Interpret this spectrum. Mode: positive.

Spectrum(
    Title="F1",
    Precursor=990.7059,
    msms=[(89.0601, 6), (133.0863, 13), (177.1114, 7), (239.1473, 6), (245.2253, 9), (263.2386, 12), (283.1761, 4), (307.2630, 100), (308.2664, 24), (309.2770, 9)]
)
Low-mass fragments fit 133.0863 C6H13O3+, 89.0601 C4H9O2+. Retention 648 s.

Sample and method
Source given for the study: food metagenome
Instrument: maXis
Study design: Untargeted LC-MS/MS metabolomics of non-fermented liquid foods and beverages such as sauces, juices, milks and sodas, from the Global FoodOmics project. Samples are ethanol extracts of diverse food items, with blanks and a standard mix as controls.
Extract: ethanol
Method: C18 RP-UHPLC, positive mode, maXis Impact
Material: Milk_cows_fluid_whole
Data set: GFOP - Food - Plate8 normalLQ
Accession: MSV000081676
